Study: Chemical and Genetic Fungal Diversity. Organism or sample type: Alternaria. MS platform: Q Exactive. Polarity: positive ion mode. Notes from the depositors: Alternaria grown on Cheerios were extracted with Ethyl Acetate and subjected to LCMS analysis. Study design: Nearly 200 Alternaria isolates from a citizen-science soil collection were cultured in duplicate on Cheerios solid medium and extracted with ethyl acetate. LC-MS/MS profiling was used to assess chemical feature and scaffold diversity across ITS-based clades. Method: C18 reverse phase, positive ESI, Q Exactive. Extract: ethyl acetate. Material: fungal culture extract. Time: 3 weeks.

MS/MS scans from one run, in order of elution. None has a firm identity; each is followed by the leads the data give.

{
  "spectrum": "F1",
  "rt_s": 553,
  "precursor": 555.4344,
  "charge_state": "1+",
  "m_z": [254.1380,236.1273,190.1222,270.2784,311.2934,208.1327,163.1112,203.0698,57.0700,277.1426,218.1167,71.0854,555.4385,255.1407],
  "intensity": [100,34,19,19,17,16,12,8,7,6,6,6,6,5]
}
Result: Tentative composition C31H59N2O6+.

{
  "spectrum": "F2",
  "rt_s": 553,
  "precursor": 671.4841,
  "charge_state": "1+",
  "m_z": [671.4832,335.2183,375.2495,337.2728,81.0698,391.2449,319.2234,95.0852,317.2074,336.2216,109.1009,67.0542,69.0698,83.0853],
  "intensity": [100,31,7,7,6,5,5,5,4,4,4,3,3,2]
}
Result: Tentative composition C39H68NaO7+.

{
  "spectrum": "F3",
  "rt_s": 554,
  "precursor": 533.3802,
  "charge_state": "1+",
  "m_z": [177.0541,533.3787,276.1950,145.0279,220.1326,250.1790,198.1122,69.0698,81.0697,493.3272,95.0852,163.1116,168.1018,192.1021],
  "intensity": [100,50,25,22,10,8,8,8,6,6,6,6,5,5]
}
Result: Low-mass fragments fit 168.1018 C9H14NO2+, 163.1116 C11H15O+, 95.0852 C7H11+, 81.0697 C6H9+, 69.0698 C5H9+.

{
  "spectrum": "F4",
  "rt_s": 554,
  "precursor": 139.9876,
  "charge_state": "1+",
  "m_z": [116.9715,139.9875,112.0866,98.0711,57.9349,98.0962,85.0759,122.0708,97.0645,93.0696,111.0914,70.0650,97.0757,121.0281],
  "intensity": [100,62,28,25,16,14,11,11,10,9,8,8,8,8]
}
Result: Reads as inorganic or metal-containing ion. A better scan would help confirm this.

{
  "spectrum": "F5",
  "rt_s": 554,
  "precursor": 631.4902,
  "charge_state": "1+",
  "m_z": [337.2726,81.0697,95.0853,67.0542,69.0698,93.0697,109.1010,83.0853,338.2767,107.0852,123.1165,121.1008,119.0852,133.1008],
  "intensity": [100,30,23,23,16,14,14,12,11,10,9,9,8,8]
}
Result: Fragments: 337.2726 C21H37O3+, 81.0697 C6H9+. Tentative composition C39H67O6+.

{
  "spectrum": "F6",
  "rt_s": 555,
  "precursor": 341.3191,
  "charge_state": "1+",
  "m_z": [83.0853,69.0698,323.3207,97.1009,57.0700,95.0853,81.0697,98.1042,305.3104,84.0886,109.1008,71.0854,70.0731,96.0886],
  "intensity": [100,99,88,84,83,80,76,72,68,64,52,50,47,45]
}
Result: The ion is C25H41+. A better scan would help confirm this.

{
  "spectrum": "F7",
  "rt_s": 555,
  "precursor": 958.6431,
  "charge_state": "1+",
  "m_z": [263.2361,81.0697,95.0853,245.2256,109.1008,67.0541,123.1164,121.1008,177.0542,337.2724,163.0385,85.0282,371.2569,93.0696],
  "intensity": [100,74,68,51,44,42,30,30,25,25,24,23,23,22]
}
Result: Low-mass fragments fit 123.1164 C9H15+, 109.1008 C8H13+, 95.0853 C7H11+, 93.0696 C7H9+, 85.0282 C4H5O2+, 81.0697 C6H9+, 67.0541 C5H7+.

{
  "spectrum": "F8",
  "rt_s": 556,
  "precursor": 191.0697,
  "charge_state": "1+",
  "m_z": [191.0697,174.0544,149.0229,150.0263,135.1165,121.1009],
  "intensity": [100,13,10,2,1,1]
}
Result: Reads as calcium adduct ion (CaC5H15N2O3+). A better scan would help confirm this.

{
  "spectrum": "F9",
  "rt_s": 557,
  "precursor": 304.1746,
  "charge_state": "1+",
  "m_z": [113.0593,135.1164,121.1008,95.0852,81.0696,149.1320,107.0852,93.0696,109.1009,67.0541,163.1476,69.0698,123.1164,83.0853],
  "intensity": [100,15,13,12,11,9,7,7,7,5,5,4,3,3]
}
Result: Tentatively C=C(C)C(=O)OCCOCCOCCOC(=O)C(=C)C (C14H22O6, [M+NH4]+). Class: Carboxylic acids and derivatives.
Structure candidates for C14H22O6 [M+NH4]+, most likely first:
C=C(C)C(=O)OCCOCCOCCOC(=O)C(=C)C (68%)
none of these (32%)

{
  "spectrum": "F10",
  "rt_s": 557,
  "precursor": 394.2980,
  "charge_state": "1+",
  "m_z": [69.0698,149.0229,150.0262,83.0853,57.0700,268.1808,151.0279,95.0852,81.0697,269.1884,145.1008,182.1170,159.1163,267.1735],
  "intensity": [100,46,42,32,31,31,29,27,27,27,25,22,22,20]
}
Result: Low-mass fragments fit 159.1163 C12H15+, 145.1008 C11H13+, 95.0852 C7H11+, 83.0853 C6H11+, 81.0697 C6H9+, 69.0698 C5H9+, 57.0700 C4H9+.

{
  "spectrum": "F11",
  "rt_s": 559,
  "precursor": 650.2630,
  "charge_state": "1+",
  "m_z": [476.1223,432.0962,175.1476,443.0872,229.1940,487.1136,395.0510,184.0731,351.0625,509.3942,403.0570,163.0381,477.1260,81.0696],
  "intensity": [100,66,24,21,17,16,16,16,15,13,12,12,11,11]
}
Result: Low-mass fragments fit 81.0696 C6H9+.

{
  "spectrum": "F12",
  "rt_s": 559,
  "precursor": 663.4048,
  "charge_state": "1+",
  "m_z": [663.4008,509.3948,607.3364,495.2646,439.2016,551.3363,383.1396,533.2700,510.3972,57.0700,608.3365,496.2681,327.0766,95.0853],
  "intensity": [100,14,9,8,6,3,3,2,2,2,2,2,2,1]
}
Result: Low-mass fragments fit 95.0853 C7H11+, 57.0700 C4H9+.

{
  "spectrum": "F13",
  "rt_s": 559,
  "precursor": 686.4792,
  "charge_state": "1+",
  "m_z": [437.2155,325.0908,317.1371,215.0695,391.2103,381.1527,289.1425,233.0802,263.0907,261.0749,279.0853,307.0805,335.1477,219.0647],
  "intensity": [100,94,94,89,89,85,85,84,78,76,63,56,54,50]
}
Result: Not annotated.

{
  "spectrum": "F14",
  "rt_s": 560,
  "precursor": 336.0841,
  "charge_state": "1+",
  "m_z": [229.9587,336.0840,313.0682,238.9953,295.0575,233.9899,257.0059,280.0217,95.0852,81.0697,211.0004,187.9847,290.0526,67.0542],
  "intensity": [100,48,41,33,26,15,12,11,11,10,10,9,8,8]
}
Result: Precursor loses C4H8 to 280.0217. Low-mass fragments fit 95.0852 C7H11+, 81.0697 C6H9+, 67.0542 C5H7+.

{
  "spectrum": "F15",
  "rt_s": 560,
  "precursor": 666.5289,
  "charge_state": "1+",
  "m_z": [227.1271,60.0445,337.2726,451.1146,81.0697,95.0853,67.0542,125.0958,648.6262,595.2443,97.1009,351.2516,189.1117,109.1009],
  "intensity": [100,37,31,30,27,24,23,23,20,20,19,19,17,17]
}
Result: Ranked ion formulas (unconfirmed): C39H72NO7+ 0.61. Under C39H72NO7+: fragments: 337.2726 C21H37O3+, 227.1271 C12H19O4+, 95.0853 C7H11+, 81.0697 C6H9+, 67.0542 C5H7+, 60.0445 C2H6NO+.

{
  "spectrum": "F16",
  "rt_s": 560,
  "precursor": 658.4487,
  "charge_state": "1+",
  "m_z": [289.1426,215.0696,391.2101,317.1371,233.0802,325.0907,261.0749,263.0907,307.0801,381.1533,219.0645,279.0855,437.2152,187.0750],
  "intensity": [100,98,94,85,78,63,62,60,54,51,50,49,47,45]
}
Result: No annotation.

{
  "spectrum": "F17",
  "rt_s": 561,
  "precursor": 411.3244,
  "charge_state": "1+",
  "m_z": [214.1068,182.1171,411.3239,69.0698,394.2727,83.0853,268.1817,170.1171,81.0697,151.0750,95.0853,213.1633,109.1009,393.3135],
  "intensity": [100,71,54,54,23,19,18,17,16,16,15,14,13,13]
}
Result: Precursor loses H2O to 393.3135. Tentative composition C28H43O2+. The call may need more than this one scan.

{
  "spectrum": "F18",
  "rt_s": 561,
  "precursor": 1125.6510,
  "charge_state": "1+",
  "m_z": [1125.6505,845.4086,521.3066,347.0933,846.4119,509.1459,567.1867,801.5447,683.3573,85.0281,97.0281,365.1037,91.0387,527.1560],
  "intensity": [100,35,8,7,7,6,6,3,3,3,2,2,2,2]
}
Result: Low-mass fragments fit 97.0281 C5H5O2+, 91.0387 C3H7O3+, 85.0281 C4H5O2+.

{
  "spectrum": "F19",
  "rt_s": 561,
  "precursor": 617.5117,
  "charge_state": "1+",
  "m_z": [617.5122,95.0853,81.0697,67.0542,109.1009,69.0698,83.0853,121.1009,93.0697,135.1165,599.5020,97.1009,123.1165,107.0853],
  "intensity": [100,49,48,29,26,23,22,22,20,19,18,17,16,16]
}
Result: Precursor loses H2O to 599.5020. Tentative composition C39H69O5+.

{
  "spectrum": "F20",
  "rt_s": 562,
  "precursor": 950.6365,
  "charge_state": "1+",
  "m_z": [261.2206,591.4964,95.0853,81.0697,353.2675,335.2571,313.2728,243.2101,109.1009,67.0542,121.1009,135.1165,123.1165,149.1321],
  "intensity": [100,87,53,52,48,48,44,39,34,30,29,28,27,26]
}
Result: Low-mass fragments fit 149.1321 C11H17+, 135.1165 C10H15+, 123.1165 C9H15+, 109.1009 C8H13+, 95.0853 C7H11+, 81.0697 C6H9+, 67.0542 C5H7+.

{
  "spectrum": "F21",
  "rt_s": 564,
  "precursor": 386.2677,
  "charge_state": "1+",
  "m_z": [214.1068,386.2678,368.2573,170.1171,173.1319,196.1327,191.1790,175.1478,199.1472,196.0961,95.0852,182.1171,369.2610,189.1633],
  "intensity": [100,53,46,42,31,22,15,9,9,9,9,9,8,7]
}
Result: Precursor loses H2O to 368.2573. Fragment formulas: 368.2573 C24H34NO2+, 196.1327 C11H18NO2+, 191.1790 C14H23+, 175.1478 C13H19+, 173.1319 C13H17+, 170.1171 C9H16NO2+. Ion C24H36NO3+, likely [M+H]+ of C24H35NO3; structure open.

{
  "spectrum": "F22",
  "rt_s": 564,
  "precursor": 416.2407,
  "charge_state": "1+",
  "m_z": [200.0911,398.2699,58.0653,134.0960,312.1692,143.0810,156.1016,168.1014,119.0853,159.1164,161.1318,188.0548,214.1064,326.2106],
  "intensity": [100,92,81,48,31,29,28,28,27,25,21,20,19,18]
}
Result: Ion C24H34NO5+, likely [M+H]+ of C24H33NO5; structure open. A better scan would help confirm this.

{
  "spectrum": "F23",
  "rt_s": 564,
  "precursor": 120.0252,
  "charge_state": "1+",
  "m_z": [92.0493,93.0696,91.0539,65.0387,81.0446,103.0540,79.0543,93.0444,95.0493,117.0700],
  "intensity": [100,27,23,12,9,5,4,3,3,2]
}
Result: No confident match or formula.

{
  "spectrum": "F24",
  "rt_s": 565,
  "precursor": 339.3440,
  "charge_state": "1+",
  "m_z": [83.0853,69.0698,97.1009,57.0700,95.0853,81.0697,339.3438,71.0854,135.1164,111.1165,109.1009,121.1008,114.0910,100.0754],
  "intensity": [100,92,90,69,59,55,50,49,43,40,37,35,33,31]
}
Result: Ion C22H44NO+, likely [M+H]+ of C22H43NO; structure open. The selected precursor is its M+1 isotope peak.

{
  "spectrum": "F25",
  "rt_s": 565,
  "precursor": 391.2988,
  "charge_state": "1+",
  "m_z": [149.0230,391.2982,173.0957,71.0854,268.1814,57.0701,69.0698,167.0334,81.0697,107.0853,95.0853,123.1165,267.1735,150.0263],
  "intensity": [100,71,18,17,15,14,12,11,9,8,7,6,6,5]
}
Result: Tentative composition C28H39O+. Another ion of the same compound would help confirm this.

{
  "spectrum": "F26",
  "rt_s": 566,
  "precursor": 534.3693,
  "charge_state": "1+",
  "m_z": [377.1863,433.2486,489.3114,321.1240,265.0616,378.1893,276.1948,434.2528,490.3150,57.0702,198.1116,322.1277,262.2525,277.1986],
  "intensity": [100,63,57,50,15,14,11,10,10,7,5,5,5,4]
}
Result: Precursor loses C2H7N to 489.3114. Low-mass fragments fit 57.0702 C4H9+. Ranked ion formulas (unconfirmed): C31H53NO4P+ 0.21.

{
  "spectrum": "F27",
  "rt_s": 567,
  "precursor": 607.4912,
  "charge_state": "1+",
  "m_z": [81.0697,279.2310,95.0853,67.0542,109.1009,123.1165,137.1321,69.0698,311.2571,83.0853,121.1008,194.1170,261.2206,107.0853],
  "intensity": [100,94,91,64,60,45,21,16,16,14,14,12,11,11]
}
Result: Tentative composition C37H67O6+.

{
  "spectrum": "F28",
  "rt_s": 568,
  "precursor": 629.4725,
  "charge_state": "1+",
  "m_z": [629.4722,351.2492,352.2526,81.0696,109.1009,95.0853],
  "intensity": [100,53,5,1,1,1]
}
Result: Tentative composition C37H66NaO6+.

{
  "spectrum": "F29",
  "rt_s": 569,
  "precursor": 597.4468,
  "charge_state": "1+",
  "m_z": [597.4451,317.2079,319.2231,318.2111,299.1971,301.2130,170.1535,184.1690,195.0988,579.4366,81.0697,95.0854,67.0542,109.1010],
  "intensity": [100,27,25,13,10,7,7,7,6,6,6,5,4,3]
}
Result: Precursor loses H2O to 579.4366. Ion C36H62NaO5+, likely [M+Na]+ of C36H62O5; structure open.
